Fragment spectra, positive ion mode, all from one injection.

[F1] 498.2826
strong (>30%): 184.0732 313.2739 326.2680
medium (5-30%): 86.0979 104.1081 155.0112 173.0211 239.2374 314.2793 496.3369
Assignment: Tentatively the lipid LPS 16:0 (C22H44NO9P, [M+H]+). Confidence 0.68. tR 6.7 min.
Fragment ions: 104.1081 C5H14NO+; 155.0112 C3H8O5P+; 173.0211 C3H10O6P+; 184.0732 C5H15NO4P+; 239.2374 C16H31O+; 313.2739 C19H37O3+

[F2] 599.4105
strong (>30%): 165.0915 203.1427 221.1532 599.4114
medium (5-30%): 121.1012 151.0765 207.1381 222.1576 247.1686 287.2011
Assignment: Ion formula probably C40H55O4+. Confidence 0.76. tR 6.7 min.
Fragment ions: 121.1012 C9H13+; 151.0765 C9H11O2+; 165.0915 C10H13O2+; 203.1427 C14H19O+; 207.1381 C13H19O2+; 221.1532 C14H21O2+; 287.2011 C19H27O2+; 599.4114 precursor

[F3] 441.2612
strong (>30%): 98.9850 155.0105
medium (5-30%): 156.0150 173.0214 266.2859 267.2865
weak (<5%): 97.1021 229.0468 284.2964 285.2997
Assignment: Tentatively the lipid LPG O-14:1 (C20H41O8P, [M+H]+). Confidence 0.55. tR 6.7 min.
Fragment ions: 98.9850 H4O4P+; 155.0105 C3H8O5P+; 173.0214 C3H10O6P+

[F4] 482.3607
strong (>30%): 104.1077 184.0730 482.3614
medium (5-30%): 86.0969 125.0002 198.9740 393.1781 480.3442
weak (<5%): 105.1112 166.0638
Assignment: Likely the lipid LPC O-16:0 (C24H52NO6P, [M+H]+). Confidence 0.73. tR 6.8 min.
Fragment ions: 86.0969 C5H12N+; 104.1077 C5H14NO+; 125.0002 C2H6O4P+; 166.0638 C5H13NO3P+; 184.0730 C5H15NO4P+; 482.3614 precursor

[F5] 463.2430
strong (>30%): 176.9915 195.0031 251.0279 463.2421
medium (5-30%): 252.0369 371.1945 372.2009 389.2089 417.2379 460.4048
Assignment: Ion formula probably C20H41NaO8P+. This ion alone may not settle the call. tR 6.8 min.

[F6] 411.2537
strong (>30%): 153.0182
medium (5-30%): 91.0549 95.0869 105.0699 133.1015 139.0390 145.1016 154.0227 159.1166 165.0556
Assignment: [M+H]+ of C26H34O4; a weak lead is CCC=CCC=CCC=CCC=CCC=CCCCC(=O)c1c(O)cc(O)cc1O or something close to it. Confidence 0.52. tR 6.9 min.
Chance of each structure: CCC=CCC=CCC=CCC=CCC=CCCCC(=O)c1c(O)cc(O)cc1O as [M+H]+ 0.37; CCCC(O)CC=CCC=CCC=CCC=CCCCC(=O)c1c(O)cc(O)cc1O as [M+H-H2O]+ 0.03; something else 0.60
Fragment ions: 91.0549 C7H7+; 105.0699 C8H9+; 133.1015 C10H13+; 139.0390 C7H7O3+; 145.1016 C11H13+; 153.0182 C7H5O4+; 159.1166 C12H15+; 165.0556 C9H9O3+

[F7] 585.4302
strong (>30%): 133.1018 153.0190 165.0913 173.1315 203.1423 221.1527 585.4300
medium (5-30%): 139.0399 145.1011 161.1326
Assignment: Likely formula C40H56O3 ([M+H]+, ion C40H57O3+). Confidence 0.84. tR 6.9 min.
Chance of each structure for C40H56O3 [M+H]+: Antheraxanthin, CC(C=CC=C(C)C=CC1=C(C)CC(O)CC1(C)C)=CC=CC=C(C)C=CC=C(C)C=CC12OC1(C)CC(O)CC2(C)C 0.16; capsanthin, CC(C=CC=C(C)C=CC(=O)C1(C)CC(O)CC1(C)C)=CC=CC=C(C)C=CC=C(C)C=CC1=C(C)CC(O)CC1(C)C 0.08; something else 0.76
Fragment ions: 133.1018 C10H13+; 139.0399 C7H7O3+; 145.1011 C11H13+; 161.1326 C12H17+; 165.0913 C10H13O2+; 585.4300 precursor

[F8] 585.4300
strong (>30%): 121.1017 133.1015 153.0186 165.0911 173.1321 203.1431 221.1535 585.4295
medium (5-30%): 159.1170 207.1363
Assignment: Likely formula C40H56O3 ([M+H]+, ion C40H57O3+). Confidence 0.86. tR 7.0 min.
Chance of each structure for C40H56O3 [M+H]+: Antheraxanthin, CC(C=CC=C(C)C=CC1=C(C)CC(O)CC1(C)C)=CC=CC=C(C)C=CC=C(C)C=CC12OC1(C)CC(O)CC2(C)C 0.16; capsanthin, CC(C=CC=C(C)C=CC(=O)C1(C)CC(O)CC1(C)C)=CC=CC=C(C)C=CC=C(C)C=CC1=C(C)CC(O)CC1(C)C 0.08; something else 0.76
Fragment ions: 121.1017 C9H13+; 133.1015 C10H13+; 159.1170 C12H15+; 165.0911 C10H13O2+; 173.1321 C13H17+; 203.1431 C14H19O+; 221.1535 C14H21O2+; 585.4295 precursor

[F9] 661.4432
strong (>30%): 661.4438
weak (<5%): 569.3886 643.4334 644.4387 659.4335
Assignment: Ion formula probably C40H62NaO6+. A better scan would help confirm this. tR 7.0 min.

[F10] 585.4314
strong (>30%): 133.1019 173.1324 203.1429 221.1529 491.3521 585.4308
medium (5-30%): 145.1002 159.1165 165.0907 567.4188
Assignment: Likely formula C40H56O3 ([M+H]+, ion C40H57O3+). Confidence 0.85. tR 7.0 min.
Chance of each structure for C40H56O3 [M+H]+: Antheraxanthin, CC(C=CC=C(C)C=CC1=C(C)CC(O)CC1(C)C)=CC=CC=C(C)C=CC=C(C)C=CC12OC1(C)CC(O)CC2(C)C 0.16; capsanthin, CC(C=CC=C(C)C=CC(=O)C1(C)CC(O)CC1(C)C)=CC=CC=C(C)C=CC=C(C)C=CC1=C(C)CC(O)CC1(C)C 0.08; something else 0.76
Fragment ions: 133.1019 C10H13+; 159.1165 C12H15+; 165.0907 C10H13O2+; 173.1324 C13H17+; 203.1429 C14H19O+; 491.3521 C33H47O3+ (loss of C7H10); 567.4188 C40H55O2+ (loss of H2O); 585.4308 precursor

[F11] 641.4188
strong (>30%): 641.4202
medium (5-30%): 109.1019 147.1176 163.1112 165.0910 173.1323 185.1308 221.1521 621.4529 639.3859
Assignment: Composition C42H57O5+; not identified further. A better scan would help confirm this. tR 7.1 min.

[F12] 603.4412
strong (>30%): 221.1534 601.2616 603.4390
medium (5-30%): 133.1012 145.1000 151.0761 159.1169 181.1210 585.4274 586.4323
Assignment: Fragments with one fitting formula: 159.1169 C12H15+, 151.0761 C9H11O2+, 133.1012 C10H13+. Formula: undetermined. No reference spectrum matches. tR 7.1 min.

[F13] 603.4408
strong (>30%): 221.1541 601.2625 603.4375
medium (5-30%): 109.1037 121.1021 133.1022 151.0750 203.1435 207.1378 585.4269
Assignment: Formula: undetermined. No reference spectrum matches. tR 7.2 min.

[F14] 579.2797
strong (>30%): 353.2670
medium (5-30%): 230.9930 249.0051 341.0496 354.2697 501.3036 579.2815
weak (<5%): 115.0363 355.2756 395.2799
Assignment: Likely the lipid SQMG 16:0 (C25H48O11S, [M+Na]+). Confidence 0.74. tR 7.2 min.
Fragment ions: 115.0363 C3H8NaO3+; 249.0051 C6H10NaO7S+; 353.2670 C19H38NaO4+; 395.2799 C23H39O5+; 501.3036 C24H46NaO9+ (loss of CH2O2S); 579.2815 precursor

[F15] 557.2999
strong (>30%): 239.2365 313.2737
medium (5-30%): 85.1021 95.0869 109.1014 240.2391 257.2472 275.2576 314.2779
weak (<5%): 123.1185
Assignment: Tentatively the lipid SQMG 16:0 (C25H48O11S, [M+H]+). Confidence 0.66. tR 7.2 min.
Fragment ions: 85.1021 C6H13+; 109.1014 C8H13+; 239.2365 C16H31O+; 257.2472 C16H33O2+; 275.2576 C16H35O3+; 313.2737 C19H37O3+

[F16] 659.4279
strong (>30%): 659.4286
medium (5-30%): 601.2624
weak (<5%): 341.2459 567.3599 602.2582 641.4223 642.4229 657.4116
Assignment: Ion formula probably C40H60NaO6+. tR 7.4 min.

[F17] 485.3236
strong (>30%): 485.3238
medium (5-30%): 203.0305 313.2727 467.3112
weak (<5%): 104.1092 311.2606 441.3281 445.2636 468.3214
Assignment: Ion formula probably C28H46NaO5+. This ion alone may not settle the call. tR 7.4 min.

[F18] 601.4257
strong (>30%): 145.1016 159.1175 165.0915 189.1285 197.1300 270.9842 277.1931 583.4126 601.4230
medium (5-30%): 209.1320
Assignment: Ion formula probably C40H57O4+. tR 7.4 min.

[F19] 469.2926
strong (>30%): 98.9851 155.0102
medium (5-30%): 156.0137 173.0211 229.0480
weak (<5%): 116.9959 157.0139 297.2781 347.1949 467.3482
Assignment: Tentatively the lipid LPG O-16:1 (C22H45O8P, [M+H]+). Confidence 0.69. tR 7.7 min.
Fragment ions: 98.9851 H4O4P+; 155.0102 C3H8O5P+; 173.0211 C3H10O6P+; 229.0480 C6H14O7P+

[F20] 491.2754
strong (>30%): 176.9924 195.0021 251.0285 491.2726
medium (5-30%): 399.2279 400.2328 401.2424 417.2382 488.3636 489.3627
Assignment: Tentatively the lipid LPG O-16:1 (C22H45O8P, [M+Na]+). tR 7.7 min.

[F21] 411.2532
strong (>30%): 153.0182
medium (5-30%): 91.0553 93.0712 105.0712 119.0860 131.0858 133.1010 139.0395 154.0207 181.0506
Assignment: [M+H]+ of C26H34O4; a weak lead is CCC=CCC=CCC=CCC=CCC=CCCCC(=O)c1c(O)cc(O)cc1O or something close to it. Confidence 0.52. tR 7.9 min.
Chance of each structure: CCC=CCC=CCC=CCC=CCC=CCCCC(=O)c1c(O)cc(O)cc1O as [M+H]+ 0.31; CCCC(O)CC=CCC=CCC=CCC=CCCCC(=O)c1c(O)cc(O)cc1O as [M+H-H2O]+ 0.03; something else 0.66
Fragment ions: 91.0553 C7H7+; 119.0860 C9H11+; 131.0858 C10H11+; 133.1010 C10H13+; 139.0395 C7H7O3+; 153.0182 C7H5O4+; 181.0506 C9H9O4+

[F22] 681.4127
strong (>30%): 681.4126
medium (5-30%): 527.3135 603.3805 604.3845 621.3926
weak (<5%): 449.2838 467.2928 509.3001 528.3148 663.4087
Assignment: [M+Na]+ of C42H58O6, probably Fucoxanthin, CC(=O)OC1CC(C)(C)C(=C=CC(C)=CC=CC(C)=CC=CC=C(C)C=CC=C(C)C(=O)CC23OC2(C)CC(O)CC3(C)C)C(C)(O)C1. Confidence 0.80. tR 8.4 min.
Chance of each structure for C42H58O6 [M+Na]+: Fucoxanthin, CC(=O)OC1CC(C)(C)C(=C=CC(C)=CC=CC(C)=CC=CC=C(C)C=CC=C(C)C(=O)CC23OC2(C)CC(O)CC3(C)C)C(C)(O)C1 0.80; CC(=O)OC1CC(C)(C)C2(C=CC(C)=CC=CC(C)=CC=CC=C(C)C=CC=C(C)C(=O)CC34OC3(C)CC(O)CC4(C)C)OC2(C)C1 0.03; something else 0.17
Fragment ions: 467.2928 C31H40NaO2+; 527.3135 C33H44NaO4+; 603.3805 C40H52NaO3+ (loss of C2H6O3); 621.3926 C40H54NaO4+ (loss of C2H4O2); 681.4126 precursor

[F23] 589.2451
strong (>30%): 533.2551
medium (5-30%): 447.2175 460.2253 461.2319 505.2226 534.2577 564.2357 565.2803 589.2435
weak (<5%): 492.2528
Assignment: Ion formula probably C35H33N4O5+. A better scan would help confirm this. Confidence 0.72. tR 8.5 min.
Chance of each structure for C35H32N4O5 [M+H]+: C=Cc1c(C)c2cc3nc(c4c5[nH]c(cc6nc(cc1[nH]2)C(C)=C6CC)c(C)c5C(=O)C4C(=O)OC)C(C=CC(=O)O)=C3C 0.24; something else 0.76
Fragment ions: 505.2226 C31H29N4O3+ (loss of C4H4O2); 533.2551 C33H33N4O3+ (loss of C2O2); 589.2435 precursor

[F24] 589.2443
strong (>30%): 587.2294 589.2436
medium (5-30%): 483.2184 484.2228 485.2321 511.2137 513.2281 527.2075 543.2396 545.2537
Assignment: Ion formula probably C35H33N4O5+. tR 8.6 min.

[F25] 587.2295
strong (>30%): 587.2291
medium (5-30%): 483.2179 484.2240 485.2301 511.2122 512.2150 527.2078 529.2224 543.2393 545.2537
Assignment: Neutral losses: CO2 to 543.2393. Formula: undetermined. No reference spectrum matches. tR 8.7 min.

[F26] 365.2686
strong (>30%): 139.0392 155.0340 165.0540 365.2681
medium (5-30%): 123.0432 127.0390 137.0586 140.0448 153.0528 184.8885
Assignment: Fragments with one fitting formula: 155.0340 C7H7O4+, 139.0392 C7H7O3+, 127.0390 C6H7O3+. Formula: undetermined. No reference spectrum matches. tR 8.7 min.

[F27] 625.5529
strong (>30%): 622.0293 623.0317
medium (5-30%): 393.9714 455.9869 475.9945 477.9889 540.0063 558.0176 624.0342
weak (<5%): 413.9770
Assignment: Composition C37H73N2O5+; not identified further. Some main peaks are unassigned, so the spectrum may be mixed. tR 8.9 min.

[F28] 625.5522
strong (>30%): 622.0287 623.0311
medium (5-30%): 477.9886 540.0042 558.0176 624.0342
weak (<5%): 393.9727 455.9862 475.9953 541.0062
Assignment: Composition C37H73N2O5+; not identified further. Some main peaks are unassigned, so the spectrum may be mixed. tR 8.9 min.

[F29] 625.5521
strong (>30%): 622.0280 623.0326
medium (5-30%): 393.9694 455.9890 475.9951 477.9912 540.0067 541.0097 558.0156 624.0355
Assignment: Composition C37H73N2O5+; not identified further. Some main peaks are unassigned, so the spectrum may be mixed. tR 8.9 min.

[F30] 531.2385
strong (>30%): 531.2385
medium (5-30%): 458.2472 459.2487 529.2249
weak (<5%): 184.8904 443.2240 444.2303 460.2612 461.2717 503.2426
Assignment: Ion formula probably C33H31N4O3+. tR 9.1 min.

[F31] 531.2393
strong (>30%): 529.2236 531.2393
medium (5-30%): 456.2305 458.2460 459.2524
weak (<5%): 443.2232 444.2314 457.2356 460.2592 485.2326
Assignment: Ion formula probably C33H31N4O3+. tR 9.1 min.

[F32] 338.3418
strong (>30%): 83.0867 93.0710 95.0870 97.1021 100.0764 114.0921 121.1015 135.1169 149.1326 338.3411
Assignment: Likely formula C22H43NO ([M+H]+, ion C22H44NO+). Confidence 0.97. tR 9.5 min.
Fragment ions: 93.0710 C7H9+; 97.1021 C7H13+; 100.0764 C5H10NO+; 114.0921 C6H12NO+; 121.1015 C9H13+; 135.1169 C10H15+; 149.1326 C11H17+; 338.3411 precursor

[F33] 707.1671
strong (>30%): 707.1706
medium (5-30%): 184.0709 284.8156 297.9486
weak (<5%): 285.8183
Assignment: Reads as siloxane background ion. A better scan would help confirm this. Confidence 0.84. tR 9.7 min.

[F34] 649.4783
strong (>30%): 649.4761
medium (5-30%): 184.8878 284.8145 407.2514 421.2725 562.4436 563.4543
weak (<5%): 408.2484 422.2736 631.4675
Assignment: Likely formula C35H66N2O7 ([M+Na]+, ion C35H66N2NaO7+). tR 9.9 min.

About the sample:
Sample origin: Kyphosus hawaiiensis
MS platform: maXis
Preparation in this study: Gut section extracts analysed by untargeted LC-MS/MS on a maXis qTOF instrument; extraction blanks included.
Run details: setting: wild-caught; treatment: wild diet; material: hindgut
Title: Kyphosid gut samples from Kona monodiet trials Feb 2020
Keywords: fish, seaweed, digestion, metabolomics
